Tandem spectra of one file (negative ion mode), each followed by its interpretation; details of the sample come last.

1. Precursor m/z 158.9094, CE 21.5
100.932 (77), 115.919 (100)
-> Likely inorganic or metal-containing ion. Confidence 0.80. The spectrum may be mixed. Retention 7.5 min.

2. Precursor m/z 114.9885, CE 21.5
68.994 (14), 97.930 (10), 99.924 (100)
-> Likely inorganic or metal-containing ion. This scan alone may not settle the call. Confidence 0.78. The spectrum may be mixed. Retention 7.5 min.

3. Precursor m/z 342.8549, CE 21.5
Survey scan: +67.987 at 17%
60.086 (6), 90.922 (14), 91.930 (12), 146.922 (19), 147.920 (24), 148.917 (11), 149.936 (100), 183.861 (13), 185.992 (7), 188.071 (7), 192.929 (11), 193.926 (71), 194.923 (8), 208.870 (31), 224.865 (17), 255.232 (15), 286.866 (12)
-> Likely inorganic or metal-containing ion. Confidence 0.80. Retention 7.5 min.

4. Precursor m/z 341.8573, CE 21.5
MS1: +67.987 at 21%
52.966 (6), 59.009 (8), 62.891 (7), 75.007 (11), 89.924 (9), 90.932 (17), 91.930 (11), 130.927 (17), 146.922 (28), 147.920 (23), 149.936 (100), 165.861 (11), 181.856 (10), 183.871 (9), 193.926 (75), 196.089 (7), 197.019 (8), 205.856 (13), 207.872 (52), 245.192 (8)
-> Likely inorganic or metal-containing ion. Confidence 0.80. Retention 7.5 min.

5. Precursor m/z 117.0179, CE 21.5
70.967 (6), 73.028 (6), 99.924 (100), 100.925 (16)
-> Likely inorganic or metal-containing ion. Confidence 0.80. The spectrum may be mixed. Retention 7.5 min.

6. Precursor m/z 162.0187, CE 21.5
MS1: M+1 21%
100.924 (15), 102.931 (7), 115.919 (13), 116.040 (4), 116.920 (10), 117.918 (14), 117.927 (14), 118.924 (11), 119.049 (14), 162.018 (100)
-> Likely inorganic or metal-containing ion. Confidence 0.80. Retention 7.5 min.

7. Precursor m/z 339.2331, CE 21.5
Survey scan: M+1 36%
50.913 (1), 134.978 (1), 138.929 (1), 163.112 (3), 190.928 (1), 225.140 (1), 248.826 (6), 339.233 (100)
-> Ion formula C23H31O2-; adduct and structure open. Retention 7.5 min.

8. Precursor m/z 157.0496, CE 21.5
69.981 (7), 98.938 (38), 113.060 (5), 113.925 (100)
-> Likely inorganic or metal-containing ion. Confidence 0.80. The spectrum may be mixed. Retention 7.5 min.

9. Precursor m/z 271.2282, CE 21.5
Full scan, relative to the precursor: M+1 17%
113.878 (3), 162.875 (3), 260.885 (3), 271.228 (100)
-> Tentative composition C16H31O3-. Retention 7.5 min.

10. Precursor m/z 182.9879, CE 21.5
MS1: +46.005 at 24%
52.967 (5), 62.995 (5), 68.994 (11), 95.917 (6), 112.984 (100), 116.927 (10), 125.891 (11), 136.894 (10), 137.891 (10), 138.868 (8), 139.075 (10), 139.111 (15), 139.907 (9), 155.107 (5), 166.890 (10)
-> Likely inorganic or metal-containing ion. Confidence 0.80. Retention 7.5 min.

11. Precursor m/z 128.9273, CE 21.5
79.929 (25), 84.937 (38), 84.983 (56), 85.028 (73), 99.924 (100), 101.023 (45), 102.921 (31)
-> Likely inorganic or metal-containing ion. This scan alone may not settle the call. Confidence 0.78. The spectrum may be mixed. Retention 7.5 min.

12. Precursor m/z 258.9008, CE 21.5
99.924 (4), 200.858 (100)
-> Likely inorganic or metal-containing ion. This scan alone may not settle the call. Confidence 0.78. Retention 7.5 min.

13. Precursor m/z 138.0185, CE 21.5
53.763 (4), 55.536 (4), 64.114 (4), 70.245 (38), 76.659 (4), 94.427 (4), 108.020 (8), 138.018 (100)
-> Likely inorganic or metal-containing ion. This scan alone may not settle the call. Confidence 0.78. Retention 7.5 min.

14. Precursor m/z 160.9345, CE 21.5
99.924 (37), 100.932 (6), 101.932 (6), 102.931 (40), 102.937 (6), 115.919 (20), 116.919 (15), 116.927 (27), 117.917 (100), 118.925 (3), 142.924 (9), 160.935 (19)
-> Likely inorganic or metal-containing ion. Confidence 0.80. The spectrum may be mixed. Retention 7.6 min.

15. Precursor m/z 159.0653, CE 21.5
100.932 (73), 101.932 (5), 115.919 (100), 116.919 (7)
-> Likely inorganic or metal-containing ion. Confidence 0.80. The spectrum may be mixed. Retention 7.6 min.

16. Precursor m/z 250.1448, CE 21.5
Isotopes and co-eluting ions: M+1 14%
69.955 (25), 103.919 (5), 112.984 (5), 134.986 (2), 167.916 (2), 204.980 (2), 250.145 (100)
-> Likely inorganic or metal-containing ion. This scan alone may not settle the call. Confidence 0.78. Retention 7.6 min.

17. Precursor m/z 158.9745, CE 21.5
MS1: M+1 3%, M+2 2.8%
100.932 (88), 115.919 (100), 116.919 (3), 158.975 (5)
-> Likely inorganic or metal-containing ion. Confidence 0.80. Retention 7.6 min.

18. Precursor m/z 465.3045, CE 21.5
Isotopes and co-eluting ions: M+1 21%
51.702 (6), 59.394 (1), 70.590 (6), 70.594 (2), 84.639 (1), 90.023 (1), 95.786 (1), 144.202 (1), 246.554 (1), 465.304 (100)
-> Tentative composition C27H45O4S-. This scan alone may not settle the call. Retention 7.6 min.

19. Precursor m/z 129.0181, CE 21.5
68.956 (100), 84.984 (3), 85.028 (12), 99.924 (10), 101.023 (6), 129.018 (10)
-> Likely inorganic or metal-containing ion. Confidence 0.80. The spectrum may be mixed. Retention 7.6 min.

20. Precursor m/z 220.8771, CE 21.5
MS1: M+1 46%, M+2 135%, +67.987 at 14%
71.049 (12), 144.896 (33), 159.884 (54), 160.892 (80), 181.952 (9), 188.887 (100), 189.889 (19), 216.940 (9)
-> Likely inorganic or metal-containing ion. Confidence 0.80. Retention 7.6 min.

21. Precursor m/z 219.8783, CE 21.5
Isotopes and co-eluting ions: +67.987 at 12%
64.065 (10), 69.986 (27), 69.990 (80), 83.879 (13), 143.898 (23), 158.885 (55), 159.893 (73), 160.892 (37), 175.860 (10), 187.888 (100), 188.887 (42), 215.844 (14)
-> Likely inorganic or metal-containing ion. Confidence 0.80. Retention 7.6 min.

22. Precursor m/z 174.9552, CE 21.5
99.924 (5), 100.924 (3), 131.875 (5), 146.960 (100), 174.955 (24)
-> Likely inorganic or metal-containing ion. Confidence 0.80. Retention 7.6 min.

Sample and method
Sample origin: Solanum lycopersicum
Mass spectrometer: Thermo Q Exactive Plus Orbitrap
Study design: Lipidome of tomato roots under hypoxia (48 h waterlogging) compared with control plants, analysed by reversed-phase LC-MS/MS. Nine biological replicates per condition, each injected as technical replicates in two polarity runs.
Treatment: control (no waterlogging)
Strain: Moneymaker
Material: roots
Method: C30 reversed phase, negative mode
Extract: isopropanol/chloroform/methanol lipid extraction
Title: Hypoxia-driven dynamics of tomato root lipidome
